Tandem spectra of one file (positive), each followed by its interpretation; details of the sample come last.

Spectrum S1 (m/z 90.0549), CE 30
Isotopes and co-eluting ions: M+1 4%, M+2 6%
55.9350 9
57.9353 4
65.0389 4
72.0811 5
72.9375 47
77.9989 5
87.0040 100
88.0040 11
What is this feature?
The ion is C3H8NO2+. Much of the strong signal is not assigned to this ion. Retention 289 s.

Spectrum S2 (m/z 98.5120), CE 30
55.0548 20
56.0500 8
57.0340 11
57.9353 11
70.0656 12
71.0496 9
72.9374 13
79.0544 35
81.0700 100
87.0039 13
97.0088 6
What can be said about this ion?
No formula scored well. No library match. Retention 290 s.

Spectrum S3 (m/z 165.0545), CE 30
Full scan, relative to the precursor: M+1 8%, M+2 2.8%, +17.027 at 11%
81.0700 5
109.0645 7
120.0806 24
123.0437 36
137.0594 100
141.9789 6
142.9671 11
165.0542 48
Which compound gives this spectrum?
Mass differences fit CO to 137.0594, C2H2O to 123.0437. Tentative formulas, best first: C9H9O3+, score 0.94. Assuming C9H9O3+: fragment formulas: 137.0594 C8H9O2+, 123.0437 C7H7O2+, 109.0645 C7H9O+, 81.0700 C6H9+. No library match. Retention 290 s.

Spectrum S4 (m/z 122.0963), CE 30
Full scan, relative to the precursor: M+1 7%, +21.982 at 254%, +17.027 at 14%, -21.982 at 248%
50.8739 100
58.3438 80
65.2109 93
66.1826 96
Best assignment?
The ion is C8H12N+. May be an in-source fragment. Much of the strong signal is not assigned to this ion. Retention 292 s.

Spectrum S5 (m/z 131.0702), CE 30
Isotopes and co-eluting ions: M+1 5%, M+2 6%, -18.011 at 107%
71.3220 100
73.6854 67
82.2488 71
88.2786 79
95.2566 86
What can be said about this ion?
Best ion formula, uncertain: C6H11O3+. This scan alone may not settle the call. Much of the strong signal is not assigned to this ion. Retention 292 s.

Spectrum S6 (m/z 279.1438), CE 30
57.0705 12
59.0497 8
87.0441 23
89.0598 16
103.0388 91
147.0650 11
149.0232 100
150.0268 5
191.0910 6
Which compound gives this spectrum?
Likely formula C12H22O7 ([M+H]+, ion C12H23O7+). (p = 0.73) The spectrum may be mixed. Retention 293 s.
Fragment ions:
- 57.0705 C4H9+
- 59.0497 C3H7O+
- 87.0441 C4H7O2+
- 89.0598 C4H9O2+
- 103.0388 C4H7O3+
- 147.0650 C6H11O4+
- 149.0232 C8H5O3+
- 191.0910 C8H15O5+ (loss of C4H8O2)
Structure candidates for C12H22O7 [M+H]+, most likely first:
- 1,4,7,10,13,16-hexaoxacyclooctadecan-2-one, O=C1COCCOCCOCCOCCOCCO1: 0.44
- C1=COCCOOCCOCCOCCOCCO1 (in silico): 0.03
- none of these: 0.53

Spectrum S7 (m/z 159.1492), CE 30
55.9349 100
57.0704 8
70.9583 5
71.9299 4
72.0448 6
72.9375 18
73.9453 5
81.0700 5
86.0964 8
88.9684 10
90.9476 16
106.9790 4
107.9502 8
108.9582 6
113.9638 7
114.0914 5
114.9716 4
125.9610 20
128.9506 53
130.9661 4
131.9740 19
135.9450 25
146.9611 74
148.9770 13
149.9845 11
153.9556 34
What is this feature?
Reads as inorganic or metal-containing ion. (p = 0.80) The spectrum may be mixed. Retention 294 s.

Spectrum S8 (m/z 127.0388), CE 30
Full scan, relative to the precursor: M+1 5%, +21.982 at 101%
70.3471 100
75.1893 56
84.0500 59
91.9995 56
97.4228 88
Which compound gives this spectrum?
The ion is C6H7O3+. Another ion of the same compound would help confirm this. Much of the strong signal is not assigned to this ion. Retention 296 s.

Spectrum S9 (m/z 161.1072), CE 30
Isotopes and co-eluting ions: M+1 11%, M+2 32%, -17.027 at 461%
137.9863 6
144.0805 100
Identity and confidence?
[M+H]+ of C10H12N2; best candidate, uncertain: Tryptamine, NCCc1c[nH]c2ccccc12. (p = 0.66). Retention 297 s.
Fragment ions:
- 144.0805 C10H10N+ (loss of NH3)
Structure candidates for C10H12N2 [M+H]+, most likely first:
- Tryptamine, NCCc1c[nH]c2ccccc12: 0.66
- none of these: 0.34

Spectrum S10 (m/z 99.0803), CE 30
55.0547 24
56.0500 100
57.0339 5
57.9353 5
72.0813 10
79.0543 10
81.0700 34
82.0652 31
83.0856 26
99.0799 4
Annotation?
The ion is C6H11O+. The spectrum may be mixed. Retention 297 s.

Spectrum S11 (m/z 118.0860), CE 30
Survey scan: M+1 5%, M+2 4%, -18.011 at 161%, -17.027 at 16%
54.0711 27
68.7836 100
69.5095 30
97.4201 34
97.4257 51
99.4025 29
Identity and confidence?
The ion is C5H12NO2+. This scan alone may not settle the call. Much of the strong signal is not assigned to this ion. Retention 298 s.

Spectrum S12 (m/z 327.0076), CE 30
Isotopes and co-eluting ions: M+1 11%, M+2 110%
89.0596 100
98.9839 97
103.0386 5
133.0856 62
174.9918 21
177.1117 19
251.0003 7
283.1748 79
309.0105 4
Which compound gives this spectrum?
Likely formula C9H18Cl3O4P ([M+H]+, ion C9H19Cl3O4P+). Retention 298 s.

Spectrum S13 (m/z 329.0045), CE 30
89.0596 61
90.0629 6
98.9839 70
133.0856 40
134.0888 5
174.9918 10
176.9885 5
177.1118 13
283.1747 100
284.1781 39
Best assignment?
Best ion formula, uncertain: C9H19Cl3O4P+. The selected precursor is its M+2 isotope peak. The spectrum may be mixed. Retention 298 s.

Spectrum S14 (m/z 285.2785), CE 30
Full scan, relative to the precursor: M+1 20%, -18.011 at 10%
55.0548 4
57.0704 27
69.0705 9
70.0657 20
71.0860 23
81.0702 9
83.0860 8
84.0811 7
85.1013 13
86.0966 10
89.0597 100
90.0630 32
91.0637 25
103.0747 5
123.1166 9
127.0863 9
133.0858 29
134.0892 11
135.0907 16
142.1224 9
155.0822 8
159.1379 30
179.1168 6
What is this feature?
Fragments with one fitting formula: 159.1379 C9H19O2+, 89.0597 C4H9O2+, 85.1013 C6H13+, 84.0811 C5H10N+, 83.0860 C6H11+, 81.0702 C6H9+, 71.0860 C5H11+, 57.0704 C4H9+. Often a marker: 89.0597 (polyethylene glycol unit); isomers are possible. No formula scored well. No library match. Retention 299 s.

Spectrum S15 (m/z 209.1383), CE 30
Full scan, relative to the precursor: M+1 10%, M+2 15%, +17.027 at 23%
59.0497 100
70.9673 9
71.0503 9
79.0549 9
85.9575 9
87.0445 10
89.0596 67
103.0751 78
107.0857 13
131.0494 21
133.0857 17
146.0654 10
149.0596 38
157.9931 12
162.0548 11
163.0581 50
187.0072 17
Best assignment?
[M+H]+ of C9H20O5, probably COCCOCCOCCOCCO. Class: Organooxygen compounds. (p = 0.77). Retention 299 s.
Fragment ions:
- 59.0497 C3H7O+
- 79.0549 C6H7+
- 87.0445 C4H7O2+
- 89.0596 C4H9O2+
- 103.0751 C5H11O2+ (*CCOCCOC)
- 107.0857 C8H11+
Structure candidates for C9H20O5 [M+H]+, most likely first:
- COCCOCCOCCOCCO: 0.77
- none of these: 0.23

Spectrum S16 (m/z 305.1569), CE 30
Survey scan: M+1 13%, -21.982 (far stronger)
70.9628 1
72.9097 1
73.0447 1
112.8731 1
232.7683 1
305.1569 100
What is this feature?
The ion is C12H26NaO7+. Another ion of the same compound would help confirm this. Retention 300 s.

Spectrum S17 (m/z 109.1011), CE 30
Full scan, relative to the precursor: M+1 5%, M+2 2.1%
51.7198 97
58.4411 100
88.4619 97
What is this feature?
Best ion formula, uncertain: C8H13+. May be an in-source fragment. Much of the strong signal is not assigned to this ion. Retention 300 s.

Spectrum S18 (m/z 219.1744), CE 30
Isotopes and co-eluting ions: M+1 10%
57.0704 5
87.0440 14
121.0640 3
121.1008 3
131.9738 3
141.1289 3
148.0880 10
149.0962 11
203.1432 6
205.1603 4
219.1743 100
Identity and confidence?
The ion is C15H23O+. (p = 1.00). Retention 301 s.
Fragment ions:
- 57.0704 C4H9+
- 121.0640 C8H9O+ (loss of C7H14)
- 121.1008 C9H13+ (loss of C6H10O)
- 148.0880 C10H12O+•
- 149.0962 C10H13O+ (loss of C5H10)
- 203.1432 C14H19O+ (loss of CH4)
- 219.1743 C15H23O+ (precursor)

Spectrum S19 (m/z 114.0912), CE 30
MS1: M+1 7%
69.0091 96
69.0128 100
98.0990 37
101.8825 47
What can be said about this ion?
The ion is C6H12NO+. Much of the strong signal is not assigned to this ion. Retention 301 s.

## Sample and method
Instrument: Thermo Scientific Q Exactive Plus
Repository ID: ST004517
